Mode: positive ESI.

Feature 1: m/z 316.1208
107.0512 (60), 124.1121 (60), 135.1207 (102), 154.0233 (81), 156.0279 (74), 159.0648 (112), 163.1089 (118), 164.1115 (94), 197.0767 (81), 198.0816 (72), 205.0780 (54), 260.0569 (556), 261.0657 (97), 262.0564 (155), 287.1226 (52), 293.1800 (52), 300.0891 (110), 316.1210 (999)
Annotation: Composition C17H19ClN3O+; not identified further. RT = 78 s

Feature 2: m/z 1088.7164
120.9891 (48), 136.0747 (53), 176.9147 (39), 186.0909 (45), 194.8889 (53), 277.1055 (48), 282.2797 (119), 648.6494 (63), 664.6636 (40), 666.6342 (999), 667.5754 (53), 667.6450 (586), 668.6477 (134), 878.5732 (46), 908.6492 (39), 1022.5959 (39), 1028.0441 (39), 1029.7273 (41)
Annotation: Ion formula probably C54H107NO18P+. Confidence 0.73. RT = 403 s.
Ranked candidates for C54H106NO18P [M+H]+: MIPC t18:0/24:0, CCCCCCCCCCCCCCCCCCCCCCC(O)C(=O)NC(COP(=O)(O)OC1C(O)C(O)C(O)C(O)C1OC1OC(CO)C(O)C(O)C1O)C(O)C(O)CCCCCCCCCCCCCC: 0.15; other: 0.85
Peak formulas, by exact mass: 186.0909 = C12H12NO+; 277.1055 = C8H22O8P+; 282.2797 = C18H36NO+; 664.6636 = C43H86NO3+

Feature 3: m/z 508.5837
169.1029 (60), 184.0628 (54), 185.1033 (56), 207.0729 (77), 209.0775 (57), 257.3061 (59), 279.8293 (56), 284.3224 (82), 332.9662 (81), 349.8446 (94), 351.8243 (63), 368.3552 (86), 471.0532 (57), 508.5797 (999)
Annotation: Ion formula probably C35H74N+. A better scan would help confirm this. RT = 416 s

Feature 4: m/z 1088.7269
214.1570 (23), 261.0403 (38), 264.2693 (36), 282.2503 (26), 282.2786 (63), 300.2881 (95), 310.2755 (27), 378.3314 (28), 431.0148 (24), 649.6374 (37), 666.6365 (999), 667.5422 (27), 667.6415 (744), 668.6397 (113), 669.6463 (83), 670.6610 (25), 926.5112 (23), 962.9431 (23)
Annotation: Ion formula probably C54H107NO18P+. Class: Sphingolipids. Confidence 0.73. RT = 434 s.
Ranked candidates for C54H106NO18P [M+H]+: MIPC t18:0/24:0, CCCCCCCCCCCCCCCCCCCCCCC(O)C(=O)NC(COP(=O)(O)OC1C(O)C(O)C(O)C(O)C1OC1OC(CO)C(O)C(O)C1O)C(O)C(O)CCCCCCCCCCCCCC: 0.15; other: 0.85
Peak formulas, by exact mass: 282.2786 = C18H36NO+

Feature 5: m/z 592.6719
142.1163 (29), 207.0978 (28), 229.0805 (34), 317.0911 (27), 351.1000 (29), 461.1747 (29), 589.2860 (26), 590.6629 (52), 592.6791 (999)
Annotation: Ion formula probably C41H86N+. A better scan would help confirm this. RT = 445 s

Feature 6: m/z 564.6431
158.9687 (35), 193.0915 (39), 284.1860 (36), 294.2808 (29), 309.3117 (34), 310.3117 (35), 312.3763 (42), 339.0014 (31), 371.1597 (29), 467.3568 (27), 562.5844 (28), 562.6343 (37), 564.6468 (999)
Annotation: Ion formula probably C39H82N+. RT = 447 s

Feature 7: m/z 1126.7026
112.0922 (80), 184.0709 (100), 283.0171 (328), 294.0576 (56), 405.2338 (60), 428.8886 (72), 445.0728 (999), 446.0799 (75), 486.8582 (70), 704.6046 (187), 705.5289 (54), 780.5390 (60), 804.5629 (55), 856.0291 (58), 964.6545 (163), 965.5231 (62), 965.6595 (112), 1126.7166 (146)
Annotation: Ion formula probably C54H106NNaO19P+. A better scan would help confirm this. RT = 450 s

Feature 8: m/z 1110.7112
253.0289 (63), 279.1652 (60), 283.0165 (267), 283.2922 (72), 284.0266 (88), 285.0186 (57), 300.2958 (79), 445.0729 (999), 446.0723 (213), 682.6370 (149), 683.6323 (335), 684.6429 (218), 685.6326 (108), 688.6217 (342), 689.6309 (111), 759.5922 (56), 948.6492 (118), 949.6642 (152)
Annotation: Ion formula probably C54H106NNaO18P+. A better scan would help confirm this. Confidence 0.67. RT = 453 s.
Peak formulas, by exact mass: 684.6429 = C42H87NO3P+; 689.6309 = C41H85O7+

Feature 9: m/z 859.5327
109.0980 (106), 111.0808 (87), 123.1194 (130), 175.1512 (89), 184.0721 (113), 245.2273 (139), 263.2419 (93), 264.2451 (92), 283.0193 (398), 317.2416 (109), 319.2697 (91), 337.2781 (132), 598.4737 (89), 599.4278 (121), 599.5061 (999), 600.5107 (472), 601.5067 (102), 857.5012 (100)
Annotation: Likely formula C45H79O13P ([M+H]+, ion C45H80O13P+). Confidence 0.75. RT = 460 s.
Peak formulas, by exact mass: 111.0808 = C7H11O+; 245.2273 = C18H29+; 599.4278 = C30H64O9P+; 599.5061 = C39H67O4+; 601.5067 = C35H69O7+

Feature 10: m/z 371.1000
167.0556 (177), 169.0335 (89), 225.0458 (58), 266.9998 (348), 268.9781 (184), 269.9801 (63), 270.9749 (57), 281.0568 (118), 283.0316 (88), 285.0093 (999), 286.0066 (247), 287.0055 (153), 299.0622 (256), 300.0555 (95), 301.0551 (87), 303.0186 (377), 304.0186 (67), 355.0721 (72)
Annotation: Reads as siloxane background ion. Confidence 0.95. RT = 462 s

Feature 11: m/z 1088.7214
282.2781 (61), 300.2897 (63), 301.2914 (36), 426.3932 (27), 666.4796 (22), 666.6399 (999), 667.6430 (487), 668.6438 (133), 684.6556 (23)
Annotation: Ion formula probably C54H107NO18P+. Class: Sphingolipids. Confidence 0.73. RT = 471 s.
Ranked candidates for C54H106NO18P [M+H]+: MIPC t18:0/24:0, CCCCCCCCCCCCCCCCCCCCCCC(O)C(=O)NC(COP(=O)(O)OC1C(O)C(O)C(O)C(O)C1OC1OC(CO)C(O)C(O)C1O)C(O)C(O)CCCCCCCCCCCCCC: 0.16; other: 0.84
Peak formulas, by exact mass: 300.2897 = C18H38NO2+; 666.6399 = C42H84NO4+

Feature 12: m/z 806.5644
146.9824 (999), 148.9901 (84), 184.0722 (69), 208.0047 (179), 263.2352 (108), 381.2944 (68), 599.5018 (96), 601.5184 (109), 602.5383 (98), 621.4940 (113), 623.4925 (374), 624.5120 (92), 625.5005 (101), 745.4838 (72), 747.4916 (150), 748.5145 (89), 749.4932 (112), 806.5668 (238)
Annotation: Ion formula probably C46H81NO8P+. RT = 472 s

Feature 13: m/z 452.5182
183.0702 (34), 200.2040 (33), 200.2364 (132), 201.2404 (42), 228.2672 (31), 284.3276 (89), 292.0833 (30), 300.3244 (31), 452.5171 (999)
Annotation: Ion formula probably C31H66N+. A better scan would help confirm this. RT = 483 s

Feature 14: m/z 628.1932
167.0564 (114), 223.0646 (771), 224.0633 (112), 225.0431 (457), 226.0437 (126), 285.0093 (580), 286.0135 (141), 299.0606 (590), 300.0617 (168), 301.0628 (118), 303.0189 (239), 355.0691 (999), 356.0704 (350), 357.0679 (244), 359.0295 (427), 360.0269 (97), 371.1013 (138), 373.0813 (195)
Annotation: Reads as siloxane background ion. Confidence 0.95. RT = 494 s

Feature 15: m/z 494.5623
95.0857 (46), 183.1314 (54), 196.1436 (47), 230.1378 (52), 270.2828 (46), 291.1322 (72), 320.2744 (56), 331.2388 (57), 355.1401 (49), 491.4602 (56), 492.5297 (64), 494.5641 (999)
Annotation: Ion formula probably C34H72N+. A better scan would help confirm this. RT = 500 s

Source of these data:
MS platform: maXis
Study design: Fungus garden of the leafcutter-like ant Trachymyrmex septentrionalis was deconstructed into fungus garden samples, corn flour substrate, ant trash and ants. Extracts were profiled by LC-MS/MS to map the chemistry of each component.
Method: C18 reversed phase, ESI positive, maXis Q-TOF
Run type: blank
Study: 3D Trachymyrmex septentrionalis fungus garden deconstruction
